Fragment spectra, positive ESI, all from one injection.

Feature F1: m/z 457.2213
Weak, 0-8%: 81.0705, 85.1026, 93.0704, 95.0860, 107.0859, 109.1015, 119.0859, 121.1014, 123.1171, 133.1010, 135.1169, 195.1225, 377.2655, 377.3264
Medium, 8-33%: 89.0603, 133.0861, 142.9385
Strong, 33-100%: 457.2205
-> Neutral losses: SO3 to 377.2655. By mass alone: 133.0861 C6H13O3+, 121.1014 C9H13+, 109.1015 C8H13+, 107.0859 C8H11+, 95.0860 C7H11+, 93.0704 C7H9+, 89.0603 C4H9O2+, 81.0705 C6H9+. Often a marker: 133.0861 (polyethylene glycol unit), 89.0603 (polyethylene glycol unit); isomers are possible. RT = 5.7 min

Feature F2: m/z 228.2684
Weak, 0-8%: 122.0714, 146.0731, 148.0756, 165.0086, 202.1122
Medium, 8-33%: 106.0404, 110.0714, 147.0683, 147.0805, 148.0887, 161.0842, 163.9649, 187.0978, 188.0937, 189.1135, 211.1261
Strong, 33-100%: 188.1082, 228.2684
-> No confident match or formula. RT = 7.2 min

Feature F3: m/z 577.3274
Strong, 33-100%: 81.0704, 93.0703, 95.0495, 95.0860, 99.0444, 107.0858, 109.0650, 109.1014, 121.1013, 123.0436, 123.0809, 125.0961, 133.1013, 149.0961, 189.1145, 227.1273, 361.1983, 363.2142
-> By mass alone: 149.0961 C10H13O+, 121.1013 C9H13+, 109.1014 C8H13+, 107.0858 C8H11+, 99.0444 C5H7O2+, 95.0860 C7H11+, 93.0703 C7H9+, 81.0704 C6H9+. RT = 5.1 min

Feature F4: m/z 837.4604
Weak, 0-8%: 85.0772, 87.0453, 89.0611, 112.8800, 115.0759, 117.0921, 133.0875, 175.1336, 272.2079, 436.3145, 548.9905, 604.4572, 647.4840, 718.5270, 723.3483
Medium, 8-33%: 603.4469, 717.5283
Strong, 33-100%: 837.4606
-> Ion formula probably C48H71O8P2+. Another ion of the same compound would help confirm this. RT = 6.4 min

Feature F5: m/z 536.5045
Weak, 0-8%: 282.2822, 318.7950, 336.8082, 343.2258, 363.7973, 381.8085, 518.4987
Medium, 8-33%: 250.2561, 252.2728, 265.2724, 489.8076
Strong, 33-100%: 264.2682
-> Likely formula C34H65NO3 ([M+H]+, ion C34H66NO3+). A better scan would help confirm this. Confidence 0.82. RT = 7.4 min

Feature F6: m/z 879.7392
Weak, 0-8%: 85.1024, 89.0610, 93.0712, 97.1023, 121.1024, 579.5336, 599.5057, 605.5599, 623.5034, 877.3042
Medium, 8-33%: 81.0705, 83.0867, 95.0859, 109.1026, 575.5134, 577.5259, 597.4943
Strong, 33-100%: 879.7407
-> Ion formula C55H100NaO6+; adduct and structure open. A better scan would help confirm this. RT = 6.4 min

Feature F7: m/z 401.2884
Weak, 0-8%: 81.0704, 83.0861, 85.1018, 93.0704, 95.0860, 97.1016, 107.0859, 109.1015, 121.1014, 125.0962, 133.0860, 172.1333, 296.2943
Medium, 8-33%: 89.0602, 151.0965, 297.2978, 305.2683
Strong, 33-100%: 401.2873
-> By mass alone: 133.0860 C6H13O3+, 109.1015 C8H13+, 107.0859 C8H11+, 95.0860 C7H11+, 93.0704 C7H9+, 89.0602 C4H9O2+, 85.1018 C6H13+, 81.0704 C6H9+. Often a marker: 133.0860 (polyethylene glycol unit), 89.0602 (polyethylene glycol unit); isomers are possible. RT = 5.2 min

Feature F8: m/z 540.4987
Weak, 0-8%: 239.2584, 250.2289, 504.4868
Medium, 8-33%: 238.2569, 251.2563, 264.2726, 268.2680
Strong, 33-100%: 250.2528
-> Formula candidates: C33H66NO4+, score 0.12. RT = 7.0 min

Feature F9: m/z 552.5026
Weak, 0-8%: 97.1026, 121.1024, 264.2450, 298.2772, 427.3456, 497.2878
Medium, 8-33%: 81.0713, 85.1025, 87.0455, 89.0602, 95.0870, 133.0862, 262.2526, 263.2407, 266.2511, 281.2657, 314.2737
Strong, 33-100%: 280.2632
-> By mass alone: 133.0862 C6H13O3+, 89.0602 C4H9O2+. Often a marker: 133.0862 (polyethylene glycol unit), 89.0602 (polyethylene glycol unit); isomers are possible. RT = 6.4 min

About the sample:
Listed for the study as a whole: Homo sapiens, environmental samples
Mass spectrometer: Orbitrap (Q-Exactive)
Preparation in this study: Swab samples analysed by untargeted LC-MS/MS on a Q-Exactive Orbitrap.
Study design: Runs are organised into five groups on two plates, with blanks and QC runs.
Material: swab
Accession: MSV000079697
